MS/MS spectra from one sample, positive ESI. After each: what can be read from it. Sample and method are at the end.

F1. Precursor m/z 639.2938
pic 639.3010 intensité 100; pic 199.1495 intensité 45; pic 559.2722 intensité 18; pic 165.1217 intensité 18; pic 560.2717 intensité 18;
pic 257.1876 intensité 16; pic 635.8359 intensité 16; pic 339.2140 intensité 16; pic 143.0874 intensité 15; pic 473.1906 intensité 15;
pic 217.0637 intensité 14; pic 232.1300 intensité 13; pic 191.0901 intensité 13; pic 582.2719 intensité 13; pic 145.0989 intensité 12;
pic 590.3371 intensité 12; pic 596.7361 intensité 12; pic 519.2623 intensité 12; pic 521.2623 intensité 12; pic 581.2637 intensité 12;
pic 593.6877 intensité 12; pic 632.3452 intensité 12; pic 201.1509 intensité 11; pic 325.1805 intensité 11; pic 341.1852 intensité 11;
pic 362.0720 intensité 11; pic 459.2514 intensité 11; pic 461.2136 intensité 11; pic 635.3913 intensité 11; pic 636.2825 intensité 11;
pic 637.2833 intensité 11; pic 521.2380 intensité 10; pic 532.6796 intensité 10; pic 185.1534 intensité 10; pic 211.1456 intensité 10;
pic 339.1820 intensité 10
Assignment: Low-mass fragments fit 165.1217 C6H17N2O3+. Elutes at 317 s.

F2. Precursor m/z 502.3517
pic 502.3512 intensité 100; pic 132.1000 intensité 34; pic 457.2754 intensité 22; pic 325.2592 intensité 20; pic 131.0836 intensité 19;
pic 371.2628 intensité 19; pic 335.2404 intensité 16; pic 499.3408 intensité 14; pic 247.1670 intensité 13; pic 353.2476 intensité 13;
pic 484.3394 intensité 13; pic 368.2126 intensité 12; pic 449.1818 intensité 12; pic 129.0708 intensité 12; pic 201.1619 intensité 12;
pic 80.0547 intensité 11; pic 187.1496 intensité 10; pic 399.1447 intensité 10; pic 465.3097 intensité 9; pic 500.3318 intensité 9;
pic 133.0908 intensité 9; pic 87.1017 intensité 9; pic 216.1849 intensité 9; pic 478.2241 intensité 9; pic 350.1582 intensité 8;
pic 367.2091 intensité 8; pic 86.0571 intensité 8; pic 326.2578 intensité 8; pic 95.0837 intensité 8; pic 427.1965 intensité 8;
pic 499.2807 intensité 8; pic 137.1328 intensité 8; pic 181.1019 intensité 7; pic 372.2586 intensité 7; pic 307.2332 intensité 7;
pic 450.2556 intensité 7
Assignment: Ion formula probably C30H48NO5+. A better scan would help confirm this. Elutes at 319 s.

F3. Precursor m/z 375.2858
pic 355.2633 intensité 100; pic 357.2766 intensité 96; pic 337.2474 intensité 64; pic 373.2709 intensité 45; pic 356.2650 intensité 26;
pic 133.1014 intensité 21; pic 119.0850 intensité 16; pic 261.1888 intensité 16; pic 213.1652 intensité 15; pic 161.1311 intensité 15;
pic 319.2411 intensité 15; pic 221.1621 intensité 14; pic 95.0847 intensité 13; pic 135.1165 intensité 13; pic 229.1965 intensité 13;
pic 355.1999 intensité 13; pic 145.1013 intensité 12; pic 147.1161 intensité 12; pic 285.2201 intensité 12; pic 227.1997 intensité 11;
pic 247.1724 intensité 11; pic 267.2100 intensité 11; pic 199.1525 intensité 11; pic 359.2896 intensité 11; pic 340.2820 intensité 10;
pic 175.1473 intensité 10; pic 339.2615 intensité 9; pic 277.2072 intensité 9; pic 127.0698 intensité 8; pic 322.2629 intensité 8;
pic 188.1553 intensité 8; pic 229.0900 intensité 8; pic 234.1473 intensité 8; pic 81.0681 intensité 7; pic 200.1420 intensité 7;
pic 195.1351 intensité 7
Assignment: Low-mass fragments fit 161.1311 C12H17+, 147.1161 C11H15+, 145.1013 C11H13+, 135.1165 C10H15+, 133.1014 C10H13+, 119.0850 C9H11+, 95.0847 C7H11+. Elutes at 320 s.

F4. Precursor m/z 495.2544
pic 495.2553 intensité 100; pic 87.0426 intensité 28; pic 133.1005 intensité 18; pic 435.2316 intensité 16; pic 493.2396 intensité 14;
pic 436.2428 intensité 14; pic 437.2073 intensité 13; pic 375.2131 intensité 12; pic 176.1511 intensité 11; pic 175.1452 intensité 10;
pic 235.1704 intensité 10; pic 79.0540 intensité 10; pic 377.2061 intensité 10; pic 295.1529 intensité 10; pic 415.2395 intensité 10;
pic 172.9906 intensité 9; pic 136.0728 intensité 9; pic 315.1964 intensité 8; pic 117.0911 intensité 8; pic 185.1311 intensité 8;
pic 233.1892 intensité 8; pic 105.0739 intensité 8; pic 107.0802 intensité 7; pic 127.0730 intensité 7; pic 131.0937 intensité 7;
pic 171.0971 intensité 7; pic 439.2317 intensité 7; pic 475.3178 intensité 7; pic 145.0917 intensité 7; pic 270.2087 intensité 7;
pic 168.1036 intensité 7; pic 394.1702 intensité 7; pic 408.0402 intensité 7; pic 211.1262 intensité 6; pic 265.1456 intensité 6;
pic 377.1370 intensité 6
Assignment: Ion formula probably C24H40NaO9+. A better scan would help confirm this. Elutes at 321 s.

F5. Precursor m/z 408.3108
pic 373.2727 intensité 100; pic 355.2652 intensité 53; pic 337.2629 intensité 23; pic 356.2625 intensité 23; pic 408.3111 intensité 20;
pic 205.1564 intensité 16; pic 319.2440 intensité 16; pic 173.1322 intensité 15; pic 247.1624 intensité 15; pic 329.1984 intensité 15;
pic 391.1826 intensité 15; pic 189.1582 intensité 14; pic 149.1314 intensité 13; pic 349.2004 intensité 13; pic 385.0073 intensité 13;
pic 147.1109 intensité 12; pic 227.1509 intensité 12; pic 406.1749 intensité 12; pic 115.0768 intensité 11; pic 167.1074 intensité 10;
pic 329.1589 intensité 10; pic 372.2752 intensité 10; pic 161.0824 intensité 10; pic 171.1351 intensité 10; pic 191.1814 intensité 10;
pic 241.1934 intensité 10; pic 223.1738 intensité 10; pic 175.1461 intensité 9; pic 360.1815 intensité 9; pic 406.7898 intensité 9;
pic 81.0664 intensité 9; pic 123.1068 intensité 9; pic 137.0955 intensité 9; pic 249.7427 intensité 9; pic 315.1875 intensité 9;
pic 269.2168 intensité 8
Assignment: Ion formula C24H42NO4+; adduct and structure open. Elutes at 322 s.

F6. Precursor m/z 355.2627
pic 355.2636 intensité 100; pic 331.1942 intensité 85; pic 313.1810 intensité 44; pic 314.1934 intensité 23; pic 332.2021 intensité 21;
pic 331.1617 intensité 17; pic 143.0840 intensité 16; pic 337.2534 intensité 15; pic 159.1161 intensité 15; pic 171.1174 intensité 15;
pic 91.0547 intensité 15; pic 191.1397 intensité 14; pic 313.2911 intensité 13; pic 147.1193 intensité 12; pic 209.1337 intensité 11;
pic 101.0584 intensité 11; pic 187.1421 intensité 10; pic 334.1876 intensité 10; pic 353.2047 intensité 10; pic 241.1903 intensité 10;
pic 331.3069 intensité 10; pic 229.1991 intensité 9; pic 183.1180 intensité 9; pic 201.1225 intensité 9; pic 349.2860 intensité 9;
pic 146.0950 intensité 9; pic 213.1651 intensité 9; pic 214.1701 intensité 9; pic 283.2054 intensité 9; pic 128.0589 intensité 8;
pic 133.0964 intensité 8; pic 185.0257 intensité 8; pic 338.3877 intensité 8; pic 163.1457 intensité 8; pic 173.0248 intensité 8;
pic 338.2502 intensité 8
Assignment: Ion formula probably C24H35O2+. Much of the strong signal is not assigned to this ion. Elutes at 324 s.

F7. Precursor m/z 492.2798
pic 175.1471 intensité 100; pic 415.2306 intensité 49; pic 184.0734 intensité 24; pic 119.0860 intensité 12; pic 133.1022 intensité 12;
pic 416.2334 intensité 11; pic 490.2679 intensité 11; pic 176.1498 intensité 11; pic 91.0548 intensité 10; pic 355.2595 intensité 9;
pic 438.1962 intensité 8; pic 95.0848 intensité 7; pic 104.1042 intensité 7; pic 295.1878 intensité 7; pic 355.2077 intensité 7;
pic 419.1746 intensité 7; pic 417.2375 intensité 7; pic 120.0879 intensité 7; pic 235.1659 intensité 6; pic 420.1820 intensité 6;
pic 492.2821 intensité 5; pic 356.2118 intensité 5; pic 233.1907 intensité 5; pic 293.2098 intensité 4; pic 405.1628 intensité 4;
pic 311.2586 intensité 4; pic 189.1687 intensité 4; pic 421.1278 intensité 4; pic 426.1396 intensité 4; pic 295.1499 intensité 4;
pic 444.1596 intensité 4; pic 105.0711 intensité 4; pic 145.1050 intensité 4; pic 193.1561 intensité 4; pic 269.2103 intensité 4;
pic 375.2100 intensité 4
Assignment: C23H42NO10+; most likely C23H38O10 as [M+NH4]+. No structure assigned. A better scan would help confirm this. Elutes at 324 s.
Peak formulas, by exact mass: m/z 91.0548 C7H7+ | m/z 95.0848 C7H11+ | m/z 175.1471 C13H19+ | m/z 293.2098 C18H29O3+ (C5H13NO7 lost) | m/z 295.1878 C17H27O4+ (C6H15NO6 lost) | m/z 355.2077 C19H31O6+ (C4H11NO4 lost) | m/z 415.2306 C21H35O8+ (C2H7NO2 lost) | m/z 420.1820 C18H30NO10+ (C5H12 lost) | m/z 492.2821 precursor

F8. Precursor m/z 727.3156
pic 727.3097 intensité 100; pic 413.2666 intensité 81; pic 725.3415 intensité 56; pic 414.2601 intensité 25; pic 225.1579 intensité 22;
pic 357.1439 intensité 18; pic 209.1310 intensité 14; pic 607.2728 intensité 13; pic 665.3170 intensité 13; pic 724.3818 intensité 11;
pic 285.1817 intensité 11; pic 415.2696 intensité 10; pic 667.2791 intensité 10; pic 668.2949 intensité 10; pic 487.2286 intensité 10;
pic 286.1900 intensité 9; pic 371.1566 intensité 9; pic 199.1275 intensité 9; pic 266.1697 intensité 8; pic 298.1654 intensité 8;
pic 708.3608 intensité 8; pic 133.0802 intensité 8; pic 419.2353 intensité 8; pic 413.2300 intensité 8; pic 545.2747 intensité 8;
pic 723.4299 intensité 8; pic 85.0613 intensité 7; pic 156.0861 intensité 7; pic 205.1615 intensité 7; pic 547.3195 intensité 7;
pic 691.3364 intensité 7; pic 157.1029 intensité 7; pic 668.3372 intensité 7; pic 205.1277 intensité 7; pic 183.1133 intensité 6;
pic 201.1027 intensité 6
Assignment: Ion formula probably C33H52NaO16+. This ion alone may not settle the call. Elutes at 324 s.
Peak formulas, by exact mass: m/z 209.1310 C16H17+ | m/z 414.2601 C22H38O7+• | m/z 487.2286 C25H36NaO8+ | m/z 547.3195 C29H48NaO8+ (C4H4O8 lost) | m/z 668.2949 C31H49NaO14+• | m/z 727.3097 precursor

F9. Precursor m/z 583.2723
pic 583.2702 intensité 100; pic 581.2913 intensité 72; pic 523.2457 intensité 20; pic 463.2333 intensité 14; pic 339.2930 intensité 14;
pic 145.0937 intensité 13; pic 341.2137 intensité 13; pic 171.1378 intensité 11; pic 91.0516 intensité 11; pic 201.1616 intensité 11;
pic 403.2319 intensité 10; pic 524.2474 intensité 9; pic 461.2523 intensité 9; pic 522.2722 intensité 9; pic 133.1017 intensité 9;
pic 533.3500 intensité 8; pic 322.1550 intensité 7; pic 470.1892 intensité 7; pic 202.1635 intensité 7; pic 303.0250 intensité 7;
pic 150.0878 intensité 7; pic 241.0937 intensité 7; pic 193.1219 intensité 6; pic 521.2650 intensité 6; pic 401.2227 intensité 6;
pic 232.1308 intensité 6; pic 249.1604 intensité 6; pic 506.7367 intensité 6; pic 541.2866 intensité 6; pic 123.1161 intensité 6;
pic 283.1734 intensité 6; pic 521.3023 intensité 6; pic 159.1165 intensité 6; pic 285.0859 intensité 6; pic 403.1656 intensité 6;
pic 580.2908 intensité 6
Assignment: Ion formula probably C27H44NaO12+. Elutes at 327 s.

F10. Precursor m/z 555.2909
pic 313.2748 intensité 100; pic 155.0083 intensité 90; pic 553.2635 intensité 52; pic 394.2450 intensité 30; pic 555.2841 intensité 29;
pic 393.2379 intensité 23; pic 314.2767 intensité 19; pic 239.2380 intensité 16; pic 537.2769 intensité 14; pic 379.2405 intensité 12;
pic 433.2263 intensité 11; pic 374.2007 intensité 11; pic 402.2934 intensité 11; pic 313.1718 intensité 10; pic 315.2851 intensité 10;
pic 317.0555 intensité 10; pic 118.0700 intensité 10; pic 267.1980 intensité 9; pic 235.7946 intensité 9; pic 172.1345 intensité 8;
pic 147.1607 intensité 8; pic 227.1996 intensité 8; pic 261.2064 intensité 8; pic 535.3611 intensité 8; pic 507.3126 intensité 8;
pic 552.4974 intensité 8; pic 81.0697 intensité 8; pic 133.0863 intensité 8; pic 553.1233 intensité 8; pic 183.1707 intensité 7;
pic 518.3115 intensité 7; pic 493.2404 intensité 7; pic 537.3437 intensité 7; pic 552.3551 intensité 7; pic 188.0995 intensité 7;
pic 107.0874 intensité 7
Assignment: Neutral losses: H2O to 537.2769, C6H10O5 to 393.2379. Low-mass fragments fit 81.0697 C6H9+. Elutes at 328 s.

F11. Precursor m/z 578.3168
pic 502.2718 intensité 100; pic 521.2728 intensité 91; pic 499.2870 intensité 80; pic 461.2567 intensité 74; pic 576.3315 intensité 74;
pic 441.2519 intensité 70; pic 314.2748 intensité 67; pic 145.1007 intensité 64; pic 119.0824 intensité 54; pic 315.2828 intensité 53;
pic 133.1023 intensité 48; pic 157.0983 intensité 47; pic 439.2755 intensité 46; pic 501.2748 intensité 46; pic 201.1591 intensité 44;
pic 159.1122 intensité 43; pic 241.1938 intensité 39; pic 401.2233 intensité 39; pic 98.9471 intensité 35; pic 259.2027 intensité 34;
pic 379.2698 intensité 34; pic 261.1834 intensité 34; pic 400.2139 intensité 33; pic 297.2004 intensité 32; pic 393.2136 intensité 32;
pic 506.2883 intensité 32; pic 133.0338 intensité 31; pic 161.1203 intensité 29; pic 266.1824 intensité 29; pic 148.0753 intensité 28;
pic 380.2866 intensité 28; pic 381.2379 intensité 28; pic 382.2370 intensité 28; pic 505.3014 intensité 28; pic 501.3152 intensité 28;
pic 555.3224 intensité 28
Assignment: Ion formula probably C27H48NO12+. A better scan would help confirm this. Elutes at 328 s.

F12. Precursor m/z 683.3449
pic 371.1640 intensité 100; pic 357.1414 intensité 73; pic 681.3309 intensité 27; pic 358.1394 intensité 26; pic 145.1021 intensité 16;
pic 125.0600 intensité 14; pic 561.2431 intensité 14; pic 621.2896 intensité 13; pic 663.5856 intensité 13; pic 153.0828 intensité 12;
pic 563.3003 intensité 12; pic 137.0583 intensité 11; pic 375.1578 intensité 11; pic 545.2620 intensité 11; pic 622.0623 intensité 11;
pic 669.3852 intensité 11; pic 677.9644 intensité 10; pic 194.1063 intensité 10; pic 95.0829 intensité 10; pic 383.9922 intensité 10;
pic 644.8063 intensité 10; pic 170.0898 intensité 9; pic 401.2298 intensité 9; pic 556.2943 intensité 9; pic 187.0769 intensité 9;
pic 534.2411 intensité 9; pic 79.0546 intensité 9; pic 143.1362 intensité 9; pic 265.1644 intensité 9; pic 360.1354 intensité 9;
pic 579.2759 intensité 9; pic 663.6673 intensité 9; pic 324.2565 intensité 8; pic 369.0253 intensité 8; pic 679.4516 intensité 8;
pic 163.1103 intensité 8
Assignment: Low-mass fragments fit 125.0600 C7H9O2+, 79.0546 C6H7+. Elutes at 328 s.

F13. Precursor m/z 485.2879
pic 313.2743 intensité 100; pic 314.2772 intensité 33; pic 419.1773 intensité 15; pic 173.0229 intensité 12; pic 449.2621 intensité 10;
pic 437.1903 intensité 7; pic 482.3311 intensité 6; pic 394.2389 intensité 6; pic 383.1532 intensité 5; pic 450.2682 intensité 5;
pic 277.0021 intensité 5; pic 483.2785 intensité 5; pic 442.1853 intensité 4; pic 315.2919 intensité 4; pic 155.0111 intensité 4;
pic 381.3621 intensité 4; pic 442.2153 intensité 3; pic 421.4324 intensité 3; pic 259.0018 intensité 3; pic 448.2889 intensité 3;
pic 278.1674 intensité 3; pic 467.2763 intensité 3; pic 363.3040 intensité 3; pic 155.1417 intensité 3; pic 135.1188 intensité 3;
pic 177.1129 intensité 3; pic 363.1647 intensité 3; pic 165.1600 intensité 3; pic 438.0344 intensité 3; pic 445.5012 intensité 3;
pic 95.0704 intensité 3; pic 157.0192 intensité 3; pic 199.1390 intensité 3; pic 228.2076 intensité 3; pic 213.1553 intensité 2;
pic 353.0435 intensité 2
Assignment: Ion formula probably C22H46O9P+. A better scan would help confirm this. Elutes at 328 s.

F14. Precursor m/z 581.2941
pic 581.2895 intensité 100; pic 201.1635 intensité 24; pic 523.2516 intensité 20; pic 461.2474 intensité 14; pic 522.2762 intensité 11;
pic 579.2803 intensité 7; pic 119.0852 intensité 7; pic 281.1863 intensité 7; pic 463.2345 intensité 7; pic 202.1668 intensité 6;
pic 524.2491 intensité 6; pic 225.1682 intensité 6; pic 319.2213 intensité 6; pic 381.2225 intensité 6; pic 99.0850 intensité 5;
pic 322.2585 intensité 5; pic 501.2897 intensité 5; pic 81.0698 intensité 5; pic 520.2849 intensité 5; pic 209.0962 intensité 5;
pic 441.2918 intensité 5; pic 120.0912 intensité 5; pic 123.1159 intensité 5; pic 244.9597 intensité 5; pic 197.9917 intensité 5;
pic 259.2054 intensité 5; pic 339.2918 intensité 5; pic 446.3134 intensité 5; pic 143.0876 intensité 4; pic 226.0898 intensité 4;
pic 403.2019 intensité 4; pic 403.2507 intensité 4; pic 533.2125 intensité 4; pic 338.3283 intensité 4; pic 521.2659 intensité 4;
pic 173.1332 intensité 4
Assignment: Ion formula probably C30H45O11+. A better scan would help confirm this. Elutes at 330 s.

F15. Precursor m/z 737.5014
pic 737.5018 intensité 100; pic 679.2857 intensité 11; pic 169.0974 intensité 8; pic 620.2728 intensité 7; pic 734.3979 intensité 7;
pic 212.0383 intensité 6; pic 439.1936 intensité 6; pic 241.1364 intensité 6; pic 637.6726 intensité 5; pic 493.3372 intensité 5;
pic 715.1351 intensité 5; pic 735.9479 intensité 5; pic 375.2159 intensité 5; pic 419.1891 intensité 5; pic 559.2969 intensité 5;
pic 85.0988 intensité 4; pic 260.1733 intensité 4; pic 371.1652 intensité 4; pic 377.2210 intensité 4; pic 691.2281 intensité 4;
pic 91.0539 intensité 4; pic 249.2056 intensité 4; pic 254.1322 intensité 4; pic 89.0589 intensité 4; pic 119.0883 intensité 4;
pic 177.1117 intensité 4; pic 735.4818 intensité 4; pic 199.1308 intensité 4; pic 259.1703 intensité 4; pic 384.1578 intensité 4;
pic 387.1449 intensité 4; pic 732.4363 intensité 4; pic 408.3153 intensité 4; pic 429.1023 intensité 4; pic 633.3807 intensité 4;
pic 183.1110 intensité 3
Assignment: Ion formula probably C36H74NaO13+. This ion alone may not settle the call. Elutes at 330 s.

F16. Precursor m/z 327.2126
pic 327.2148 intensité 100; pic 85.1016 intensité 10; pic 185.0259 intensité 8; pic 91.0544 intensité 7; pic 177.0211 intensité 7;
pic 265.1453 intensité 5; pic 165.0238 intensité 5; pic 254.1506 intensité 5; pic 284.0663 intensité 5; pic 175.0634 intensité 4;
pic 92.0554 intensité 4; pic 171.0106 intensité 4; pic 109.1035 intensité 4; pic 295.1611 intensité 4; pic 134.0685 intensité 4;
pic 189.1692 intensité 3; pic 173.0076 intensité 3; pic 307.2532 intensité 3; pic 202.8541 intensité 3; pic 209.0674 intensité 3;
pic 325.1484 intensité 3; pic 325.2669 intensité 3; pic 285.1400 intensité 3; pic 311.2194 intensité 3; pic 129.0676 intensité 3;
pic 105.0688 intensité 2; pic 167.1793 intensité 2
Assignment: Ion formula probably C16H32NaO5+. This ion alone may not settle the call. Elutes at 330 s.

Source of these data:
Species: Homo sapiens
Mass spectrometer: maXis
Study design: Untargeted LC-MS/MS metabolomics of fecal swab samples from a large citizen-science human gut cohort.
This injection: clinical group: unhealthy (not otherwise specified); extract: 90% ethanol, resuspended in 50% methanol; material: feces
Title: AmericanGut3K dataset
